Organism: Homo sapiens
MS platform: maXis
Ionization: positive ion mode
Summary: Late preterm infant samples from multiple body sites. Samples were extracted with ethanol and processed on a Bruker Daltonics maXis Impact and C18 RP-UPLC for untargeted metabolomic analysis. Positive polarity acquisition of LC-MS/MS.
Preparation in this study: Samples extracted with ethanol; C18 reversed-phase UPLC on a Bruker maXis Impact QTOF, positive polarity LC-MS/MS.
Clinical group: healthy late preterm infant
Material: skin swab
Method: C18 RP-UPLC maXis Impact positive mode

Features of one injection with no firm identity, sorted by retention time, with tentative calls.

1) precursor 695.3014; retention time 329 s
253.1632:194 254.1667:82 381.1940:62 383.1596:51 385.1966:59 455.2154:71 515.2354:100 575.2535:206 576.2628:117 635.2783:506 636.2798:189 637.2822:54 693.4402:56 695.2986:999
Mass differences fit C2H4O2 to 635.2783, C6H12O6 to 515.2354. No confident formula. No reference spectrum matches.

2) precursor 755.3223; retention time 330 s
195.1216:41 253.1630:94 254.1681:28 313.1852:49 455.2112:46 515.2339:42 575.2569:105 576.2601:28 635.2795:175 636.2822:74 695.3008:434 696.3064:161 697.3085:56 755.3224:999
Mass differences fit C2H4O2 to 695.3008, C6H12O6 to 575.2569. No confident formula. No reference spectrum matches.

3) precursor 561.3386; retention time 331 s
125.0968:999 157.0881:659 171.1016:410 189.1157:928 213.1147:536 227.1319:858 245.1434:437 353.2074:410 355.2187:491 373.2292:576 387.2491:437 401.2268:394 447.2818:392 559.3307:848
No confident formula. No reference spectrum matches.

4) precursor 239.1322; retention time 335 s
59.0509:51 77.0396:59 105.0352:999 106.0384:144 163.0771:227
By mass alone: 59.0509 C3H7O+. Ranked ion formulas (unconfirmed): C11H19N4S+ (70% of fragment height). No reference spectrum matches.

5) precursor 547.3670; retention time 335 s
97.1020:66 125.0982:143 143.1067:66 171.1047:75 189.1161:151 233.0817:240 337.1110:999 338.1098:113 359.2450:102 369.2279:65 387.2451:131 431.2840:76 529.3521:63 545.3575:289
By mass alone: 125.0982 C8H13O+, 97.1020 C7H13+. No confident formula. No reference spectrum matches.

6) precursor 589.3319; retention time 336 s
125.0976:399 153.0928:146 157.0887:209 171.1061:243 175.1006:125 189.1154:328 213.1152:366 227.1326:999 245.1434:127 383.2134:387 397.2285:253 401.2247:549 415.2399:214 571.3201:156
Mass differences fit H2O to 571.3201. Ranked ion formulas (unconfirmed): C32H49N2O6S+ (97% of fragment height). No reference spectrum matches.

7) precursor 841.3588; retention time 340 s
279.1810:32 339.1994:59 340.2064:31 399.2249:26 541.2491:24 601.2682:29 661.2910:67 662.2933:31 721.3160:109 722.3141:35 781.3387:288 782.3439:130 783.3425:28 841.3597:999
Mass differences fit C2H4O2 to 781.3387, C6H12O6 to 661.2910. No confident formula. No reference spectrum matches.

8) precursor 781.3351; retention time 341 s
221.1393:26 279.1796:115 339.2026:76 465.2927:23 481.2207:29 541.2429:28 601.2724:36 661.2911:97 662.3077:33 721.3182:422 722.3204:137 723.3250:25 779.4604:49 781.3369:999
Ion formula probably C36H54NaO17+. This scan alone may not settle the call.

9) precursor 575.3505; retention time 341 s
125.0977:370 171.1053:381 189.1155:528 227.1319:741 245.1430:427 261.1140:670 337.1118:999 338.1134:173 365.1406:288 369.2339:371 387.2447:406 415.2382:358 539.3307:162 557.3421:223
Ion formula probably C29H51O11+. This scan alone may not settle the call.

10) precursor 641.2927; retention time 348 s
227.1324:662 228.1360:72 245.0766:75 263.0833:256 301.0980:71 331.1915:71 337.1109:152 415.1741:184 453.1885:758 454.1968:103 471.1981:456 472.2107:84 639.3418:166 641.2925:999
Ion formula probably C30H50KO12+. This ion alone may not settle the call.
Annotated peaks: 641.2925 C30H50KO12+ (precursor) | 471.1981 C21H36KO9+ | 453.1885 C21H34KO8+ | 415.1741 C18H32KO8+ | 301.0980 C19H18KO+ | 245.0766 C9H18KO5+

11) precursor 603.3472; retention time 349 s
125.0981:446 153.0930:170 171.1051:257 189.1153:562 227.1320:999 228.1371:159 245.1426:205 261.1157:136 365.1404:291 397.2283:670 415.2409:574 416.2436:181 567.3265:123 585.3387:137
Ion formula probably C30H51O12+. Some main peaks are unassigned, so the spectrum may be mixed.

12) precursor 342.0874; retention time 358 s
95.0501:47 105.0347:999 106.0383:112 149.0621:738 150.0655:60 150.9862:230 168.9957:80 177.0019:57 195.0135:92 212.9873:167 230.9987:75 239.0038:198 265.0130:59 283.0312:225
No confident formula. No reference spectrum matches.

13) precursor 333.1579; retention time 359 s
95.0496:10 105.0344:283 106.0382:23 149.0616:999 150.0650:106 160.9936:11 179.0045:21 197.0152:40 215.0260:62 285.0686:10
Ranked ion formulas (unconfirmed): C14H26N2O5P+ (78% of fragment height). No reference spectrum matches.

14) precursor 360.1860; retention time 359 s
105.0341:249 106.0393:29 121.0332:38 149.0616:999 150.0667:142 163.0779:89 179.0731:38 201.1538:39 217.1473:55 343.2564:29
Ion formula probably C20H26NO5+.
Annotated peaks: 149.0616 C9H9O2+ | 105.0341 C7H5O+

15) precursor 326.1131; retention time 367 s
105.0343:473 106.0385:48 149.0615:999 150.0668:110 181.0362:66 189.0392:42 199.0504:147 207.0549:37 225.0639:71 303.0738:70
Ranked ion formulas (unconfirmed): C17H16N3O4+ (88% of fragment height). The first would be C17H15N3O4 as [M+H]+. Under C17H16N3O4+: peaks explained: 225.0639 C13H9N2O2+, 199.0504 C11H7N2O2+, 149.0615 C9H9O2+, 105.0343 C7H5O+. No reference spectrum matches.

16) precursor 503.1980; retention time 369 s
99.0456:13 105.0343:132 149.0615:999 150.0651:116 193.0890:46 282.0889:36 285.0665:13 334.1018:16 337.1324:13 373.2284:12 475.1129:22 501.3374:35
Ion formula probably C26H31O10+. This scan alone may not settle the call.
Chance of each structure for C26H30O10 [M+H]+: O=C(CCC(=O)OCCOCCOC(=O)c1ccccc1)OCCOCCOC(=O)c1ccccc1 (in silico) 12% | none of these 88%
Annotated peaks: 149.0615 C9H9O2+ | 105.0343 C7H5O+

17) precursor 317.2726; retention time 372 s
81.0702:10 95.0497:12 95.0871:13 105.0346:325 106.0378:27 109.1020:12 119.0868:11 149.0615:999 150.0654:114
Ion formula C18H37O4+; adduct and structure open. This scan alone may not settle the call. Some main peaks are unassigned, so the spectrum may be mixed.

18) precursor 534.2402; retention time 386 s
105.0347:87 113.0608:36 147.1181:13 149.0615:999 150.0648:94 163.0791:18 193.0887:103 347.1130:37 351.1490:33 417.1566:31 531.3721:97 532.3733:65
C27H36NO10+; most likely C27H32O10 as [M+NH4]+. No structure assigned. This scan alone may not settle the call.
Chance of each structure for C27H32O10 [M+NH4]+: O=C(CCCC(=O)OCCOCCOC(=O)c1ccccc1)OCCOCCOC(=O)c1ccccc1 (in silico) 12% | none of these 88%
Annotated peaks: 149.0615 C9H9O2+ | 105.0347 C7H5O+

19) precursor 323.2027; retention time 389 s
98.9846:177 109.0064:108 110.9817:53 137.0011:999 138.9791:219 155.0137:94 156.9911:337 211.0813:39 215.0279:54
C15H32O5P+; most likely C15H31O5P as [M+H]+. No structure assigned.
Chance of each structure for C15H31O5P [M+H]+: butyl 3-dibutoxyphosphorylpropanoate, CCCCOC(=O)CCP(=O)(OCCCC)OCCCC 35% | butyl 2-dibutoxyphosphorylpropanoate, CCCCOC(=O)C(C)P(=O)(OCCCC)OCCCC 7% | none of these 58%
Annotated peaks: 138.9791 C2H4O5P+ | 137.0011 C3H6O4P+ | 109.0064 C2H6O3P+ | 98.9846 H4O4P+

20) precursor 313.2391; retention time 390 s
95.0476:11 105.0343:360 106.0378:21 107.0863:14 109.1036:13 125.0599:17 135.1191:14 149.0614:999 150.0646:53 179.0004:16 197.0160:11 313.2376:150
Ranked ion formulas (unconfirmed): C18H33O4+ (70% of fragment height). The first would be C18H32O4 as [M+H]+. Under C18H33O4+: main product ions: 149.0614 C9H9O2+, 105.0343 C7H5O+. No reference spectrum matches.

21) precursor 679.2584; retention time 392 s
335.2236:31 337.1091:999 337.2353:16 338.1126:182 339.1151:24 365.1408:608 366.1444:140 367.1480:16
Ion formula probably C38H40NaO10+. This ion alone may not settle the call.

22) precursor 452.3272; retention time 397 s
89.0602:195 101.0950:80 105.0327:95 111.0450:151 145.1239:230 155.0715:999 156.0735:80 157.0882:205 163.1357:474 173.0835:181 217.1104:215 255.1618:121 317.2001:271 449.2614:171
Ion formula probably C22H46NO8+. This scan alone may not settle the call.
Annotated peaks: 155.0715 C8H11O3+ | 145.1239 C8H17O2+ | 111.0450 C6H7O2+ | 105.0327 C7H5O+ | 101.0950 C6H13O+ | 89.0602 C4H9O2+

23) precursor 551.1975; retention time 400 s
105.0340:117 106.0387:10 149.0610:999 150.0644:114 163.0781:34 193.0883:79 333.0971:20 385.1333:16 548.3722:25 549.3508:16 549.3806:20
Ion formula probably C30H31O10+. This scan alone may not settle the call.
Chance of each structure for C30H30O10 [M+H]+: O=C(OCCOCCOC(=O)c1ccccc1C(=O)OCCOCCOC(=O)c1ccccc1)c1ccccc1 (in silico) 10% | none of these 90%
Annotated peaks: 193.0883 C11H13O3+ | 149.0610 C9H9O2+ | 105.0340 C7H5O+

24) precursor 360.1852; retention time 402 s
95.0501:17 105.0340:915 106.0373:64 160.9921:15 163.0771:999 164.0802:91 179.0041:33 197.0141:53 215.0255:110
Tentatively Di(propylene glycol) dibenzoate, CC(COCC(C)OC(=O)c1ccccc1)OC(=O)c1ccccc1 (C20H22O5, [M+NH4]+).
Chance of each structure for C20H22O5 [M+NH4]+: Di(propylene glycol) dibenzoate, CC(COCC(C)OC(=O)c1ccccc1)OC(=O)c1ccccc1 62% | 2-(2-benzoyloxypropoxy)propyl benzoate, CC(COC(=O)c1ccccc1)OCC(C)OC(=O)c1ccccc1 14% | 2-(1-benzoyloxypropan-2-yloxy)propyl benzoate, CC(COC(=O)c1ccccc1)OC(C)COC(=O)c1ccccc1 6% | 3-(3-benzoyloxypropoxy)propyl benzoate, O=C(OCCCOCCCOC(=O)c1ccccc1)c1ccccc1 4% | none of these 14%
Annotated peaks: 163.0771 C10H11O2+ | 105.0340 C7H5O+

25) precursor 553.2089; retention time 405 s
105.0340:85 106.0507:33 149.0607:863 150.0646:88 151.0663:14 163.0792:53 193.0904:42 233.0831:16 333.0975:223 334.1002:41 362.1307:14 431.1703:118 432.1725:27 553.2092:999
C28H34NaO10+; most likely C28H34O10 as [M+Na]+. No structure assigned.
Chance of each structure for C28H34O10 [M+Na]+: bis[2-(2-benzoyloxyethoxy)ethyl] hexanedioate, O=C(CCCCC(=O)OCCOCCOC(=O)c1ccccc1)OCCOCCOC(=O)c1ccccc1 30% | none of these 70%
Annotated peaks: 553.2092 C28H34NaO10+ (precursor) | 149.0607 C9H9O2+ | 105.0340 C7H5O+

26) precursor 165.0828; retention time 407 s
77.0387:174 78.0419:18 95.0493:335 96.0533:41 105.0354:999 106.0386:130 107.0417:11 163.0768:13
Ion formula probably C10H11O2+. What was isolated is the M+2 isotope of that ion.

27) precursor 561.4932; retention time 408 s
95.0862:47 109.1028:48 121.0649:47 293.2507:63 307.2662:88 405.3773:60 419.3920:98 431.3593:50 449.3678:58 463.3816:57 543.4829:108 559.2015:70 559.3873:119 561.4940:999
Ion formula C36H65O4+; adduct and structure open.
Annotated peaks: 561.4940 C36H65O4+ (precursor) | 543.4829 C36H63O3+ (loss of H2O) | 463.3816 C29H51O4+ (loss of C7H14) | 449.3678 C28H49O4+ | 419.3920 C28H51O2+ | 405.3773 C27H49O2+ | 307.2662 C20H35O2+ | 293.2507 C19H33O2+ | 121.0649 C8H9O+ | 109.1028 C8H13+ | 95.0862 C7H11+

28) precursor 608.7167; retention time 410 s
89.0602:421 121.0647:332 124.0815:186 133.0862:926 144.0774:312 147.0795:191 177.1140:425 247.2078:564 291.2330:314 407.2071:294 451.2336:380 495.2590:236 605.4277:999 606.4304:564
By mass alone: 89.0602 C4H9O2+. No confident formula. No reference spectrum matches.

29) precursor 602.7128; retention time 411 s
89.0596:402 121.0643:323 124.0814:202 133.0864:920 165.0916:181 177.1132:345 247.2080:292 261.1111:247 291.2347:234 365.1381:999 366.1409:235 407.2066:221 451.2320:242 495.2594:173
By mass alone: 89.0596 C4H9O2+. No confident formula. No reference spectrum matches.
